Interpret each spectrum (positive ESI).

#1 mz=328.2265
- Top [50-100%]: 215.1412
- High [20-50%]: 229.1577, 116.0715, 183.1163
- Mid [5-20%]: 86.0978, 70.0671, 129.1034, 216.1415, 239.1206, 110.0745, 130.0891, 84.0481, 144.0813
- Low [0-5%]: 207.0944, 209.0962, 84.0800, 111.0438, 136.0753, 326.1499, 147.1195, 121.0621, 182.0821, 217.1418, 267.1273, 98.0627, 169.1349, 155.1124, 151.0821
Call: Ion formula probably C21H30NO2+. tR 177 s.

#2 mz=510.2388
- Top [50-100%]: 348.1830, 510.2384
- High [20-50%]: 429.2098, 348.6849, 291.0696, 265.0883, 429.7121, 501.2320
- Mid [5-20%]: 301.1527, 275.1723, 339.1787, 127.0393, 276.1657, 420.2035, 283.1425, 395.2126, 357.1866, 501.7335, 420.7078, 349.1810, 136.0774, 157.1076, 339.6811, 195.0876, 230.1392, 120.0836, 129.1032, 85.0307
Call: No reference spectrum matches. No confident formula. Fragments with one fitting formula: 129.1032 C6H13N2O+. tR 183 s.

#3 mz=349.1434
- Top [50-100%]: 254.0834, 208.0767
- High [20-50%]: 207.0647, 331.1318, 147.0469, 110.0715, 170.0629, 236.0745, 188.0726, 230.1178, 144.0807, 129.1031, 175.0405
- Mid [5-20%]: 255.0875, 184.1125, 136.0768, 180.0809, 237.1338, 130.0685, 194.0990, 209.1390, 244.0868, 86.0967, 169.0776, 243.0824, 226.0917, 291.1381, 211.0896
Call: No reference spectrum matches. Tentative formulas, best first: C15H21N6O2S+ (100% of fragment height). Neutral losses: H2O to 331.1318. Fragments with one fitting formula: 144.0807 C10H10N+, 136.0768 C8H10NO+, 129.1031 C6H13N2O+, 86.0967 C5H12N+. Often a marker: 136.0768 (tyrosine immonium), 86.0967 (leucine or isoleucine immonium); isomers are possible. tR 175 s.

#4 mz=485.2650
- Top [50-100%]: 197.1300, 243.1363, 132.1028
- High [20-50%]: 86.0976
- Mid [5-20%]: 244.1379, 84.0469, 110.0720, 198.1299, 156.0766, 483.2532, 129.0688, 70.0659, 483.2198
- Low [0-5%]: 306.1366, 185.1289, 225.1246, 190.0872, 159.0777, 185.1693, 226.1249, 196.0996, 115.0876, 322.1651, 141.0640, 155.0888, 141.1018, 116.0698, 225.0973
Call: Ion formula probably C22H37N4O8+. Estimated probability 0.90. tR 173 s.
Assigned peaks: m/z 70.0659 C4H8N+ | m/z 86.0976 C5H12N+ | m/z 110.0720 C5H8N3+ | m/z 129.0688 C10H9+ | m/z 132.1028 C6H14NO2+ | m/z 156.0766 C6H10N3O2+ | m/z 185.1289 C9H17N2O2+ | m/z 190.0872 C11H12NO2+ | m/z 197.1300 C10H17N2O2+ | m/z 225.1246 C11H17N2O3+

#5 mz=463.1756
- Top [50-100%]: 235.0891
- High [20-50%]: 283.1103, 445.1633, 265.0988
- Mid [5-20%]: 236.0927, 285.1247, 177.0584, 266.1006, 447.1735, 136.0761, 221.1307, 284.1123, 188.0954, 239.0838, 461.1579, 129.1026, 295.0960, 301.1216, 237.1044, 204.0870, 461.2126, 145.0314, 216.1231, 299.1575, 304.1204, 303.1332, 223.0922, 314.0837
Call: Likely formula C22H26N2O9 ([M+H]+, ion C22H27N2O9+). Estimated probability 0.93. tR 163 s.
Assigned peaks: m/z 129.1026 C6H13N2O+ | m/z 136.0761 C8H10NO+ | m/z 177.0584 C13H7N+• | m/z 204.0870 C8H14NO5+ | m/z 216.1231 C10H18NO4+ | m/z 223.0922 C7H15N2O6+ | m/z 239.0838 C19H11+ | m/z 265.0988 C16H13N2O2+ (C6H14O7 lost) | m/z 283.1103 C21H15O+ (CH12N2O8 lost) | m/z 285.1247 C16H17N2O3+ (C6H10O6 lost) | m/z 295.0960 C18H15O4+ (C4H12N2O5 lost) | m/z 301.1216 C21H17O2+ (CH10N2O7 lost) | m/z 303.1332 C16H19N2O4+ (C6H8O5 lost) | m/z 445.1633 C22H25N2O8+ (H2O lost)

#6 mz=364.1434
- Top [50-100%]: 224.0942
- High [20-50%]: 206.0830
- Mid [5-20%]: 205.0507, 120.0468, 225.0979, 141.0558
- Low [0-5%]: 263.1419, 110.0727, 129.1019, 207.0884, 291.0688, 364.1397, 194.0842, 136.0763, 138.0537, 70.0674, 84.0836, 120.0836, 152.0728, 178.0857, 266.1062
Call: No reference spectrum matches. No confident formula. tR 178 s.

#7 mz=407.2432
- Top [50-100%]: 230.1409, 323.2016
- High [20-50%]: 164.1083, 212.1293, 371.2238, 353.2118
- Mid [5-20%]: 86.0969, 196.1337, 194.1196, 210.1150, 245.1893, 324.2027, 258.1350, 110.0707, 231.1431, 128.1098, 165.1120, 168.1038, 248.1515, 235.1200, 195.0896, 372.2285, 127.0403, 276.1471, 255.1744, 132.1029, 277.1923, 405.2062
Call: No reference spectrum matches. No confident formula. Neutral losses: 2 H2O to 371.2238, 3 H2O to 353.2118, C6H10O5 to 245.1893. Fragments with one fitting formula: 132.1029 C6H14NO2+, 86.0969 C5H12N+. Often a marker: 86.0969 (leucine or isoleucine immonium); isomers are possible. tR 165 s.

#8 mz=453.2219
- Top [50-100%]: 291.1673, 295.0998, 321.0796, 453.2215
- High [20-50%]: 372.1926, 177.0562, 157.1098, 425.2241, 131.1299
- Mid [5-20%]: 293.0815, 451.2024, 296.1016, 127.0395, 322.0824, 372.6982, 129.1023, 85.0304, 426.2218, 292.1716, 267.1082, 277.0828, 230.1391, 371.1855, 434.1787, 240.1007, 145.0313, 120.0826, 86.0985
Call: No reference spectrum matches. No confident formula. Neutral losses: C6H10O5 to 291.1673. Fragments with one fitting formula: 131.1299 C5H15N4+. tR 181 s.

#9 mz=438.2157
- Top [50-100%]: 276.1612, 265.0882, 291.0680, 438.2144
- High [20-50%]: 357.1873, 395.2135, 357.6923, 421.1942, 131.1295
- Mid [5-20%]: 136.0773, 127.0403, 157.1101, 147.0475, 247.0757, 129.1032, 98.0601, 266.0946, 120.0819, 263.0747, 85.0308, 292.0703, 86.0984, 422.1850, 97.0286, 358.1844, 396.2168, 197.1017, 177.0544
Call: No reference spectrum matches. No confident formula. Neutral losses: C6H10O5 to 276.1612. Fragments with one fitting formula: 131.1295 C5H15N4+, 129.1032 C6H13N2O+, 120.0819 C8H10N+. tR 180 s.

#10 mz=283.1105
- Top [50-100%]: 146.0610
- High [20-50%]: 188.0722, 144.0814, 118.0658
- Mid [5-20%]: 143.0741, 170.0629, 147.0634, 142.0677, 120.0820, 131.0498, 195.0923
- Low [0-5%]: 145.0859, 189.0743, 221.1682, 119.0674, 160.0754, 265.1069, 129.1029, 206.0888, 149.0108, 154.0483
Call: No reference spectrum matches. Tentative formulas, best first: C13H19N2O3S+ (77% of fragment height). Fragments with one fitting formula: 144.0814 C10H10N+, 120.0820 C8H10N+, 118.0658 C8H8N+. tR 162 s.

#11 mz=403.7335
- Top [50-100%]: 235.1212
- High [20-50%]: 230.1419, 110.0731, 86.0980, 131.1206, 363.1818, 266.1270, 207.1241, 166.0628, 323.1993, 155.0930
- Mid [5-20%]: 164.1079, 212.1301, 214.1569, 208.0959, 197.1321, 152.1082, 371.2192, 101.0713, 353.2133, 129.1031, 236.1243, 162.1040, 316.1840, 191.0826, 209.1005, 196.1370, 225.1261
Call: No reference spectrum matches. No confident formula. Fragments with one fitting formula: 164.1079 C10H14NO+, 152.1082 C9H14NO+, 129.1031 C6H13N2O+, 101.0713 C4H9N2O+. tR 164 s.

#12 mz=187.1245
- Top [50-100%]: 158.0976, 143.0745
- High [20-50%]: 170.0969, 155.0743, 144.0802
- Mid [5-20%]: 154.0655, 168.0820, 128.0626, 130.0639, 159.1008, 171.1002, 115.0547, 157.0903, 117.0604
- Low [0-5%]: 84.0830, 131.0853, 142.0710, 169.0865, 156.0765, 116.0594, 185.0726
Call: Tentatively Tetrahydroharman, CC1NCCc2c1[nH]c1ccccc21 (C12H14N2, [M+H]+). tR 175 s.

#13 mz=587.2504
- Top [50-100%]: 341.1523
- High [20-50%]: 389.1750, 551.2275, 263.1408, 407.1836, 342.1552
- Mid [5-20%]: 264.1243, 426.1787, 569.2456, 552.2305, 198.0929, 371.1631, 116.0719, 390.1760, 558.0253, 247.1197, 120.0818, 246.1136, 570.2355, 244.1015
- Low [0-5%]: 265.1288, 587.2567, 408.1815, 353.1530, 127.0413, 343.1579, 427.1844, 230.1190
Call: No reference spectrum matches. No confident formula. Neutral losses: 2 H2O to 551.2275. Fragments with one fitting formula: 120.0818 C8H10N+. tR 158 s.

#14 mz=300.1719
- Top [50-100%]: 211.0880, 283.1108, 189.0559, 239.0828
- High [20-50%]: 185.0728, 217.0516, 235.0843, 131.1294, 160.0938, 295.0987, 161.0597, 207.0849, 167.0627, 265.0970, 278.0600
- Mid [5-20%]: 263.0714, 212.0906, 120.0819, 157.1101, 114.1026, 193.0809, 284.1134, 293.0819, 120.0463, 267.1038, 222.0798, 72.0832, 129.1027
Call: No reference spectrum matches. No confident formula. Fragments with one fitting formula: 131.1294 C5H15N4+, 120.0819 C8H10N+. Often a marker: 120.0819 (phenylalanine immonium); isomers are possible. tR 176 s.

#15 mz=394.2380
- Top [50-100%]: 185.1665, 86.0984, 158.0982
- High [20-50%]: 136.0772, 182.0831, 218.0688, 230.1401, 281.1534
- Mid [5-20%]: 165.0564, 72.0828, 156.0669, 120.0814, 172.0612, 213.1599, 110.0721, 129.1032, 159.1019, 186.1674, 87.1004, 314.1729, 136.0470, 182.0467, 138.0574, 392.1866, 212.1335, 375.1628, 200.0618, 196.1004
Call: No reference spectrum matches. No confident formula. Fragments with one fitting formula: 129.1032 C6H13N2O+, 120.0814 C8H10N+. Often a marker: 120.0814 (phenylalanine immonium); isomers are possible. tR 183 s.

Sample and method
Source given for the study: food fermentation metagenome
MS platform: maXis
Preparation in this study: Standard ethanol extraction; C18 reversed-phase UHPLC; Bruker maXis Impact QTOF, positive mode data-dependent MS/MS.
Run details: extract: ethanol; method: C18 UHPLC, positive mode, maXis Impact; material: pumpkin beer home brew AS sample; beverage type: grain/grass
Title: GFOP - Food - Beverage - plate28 beverage
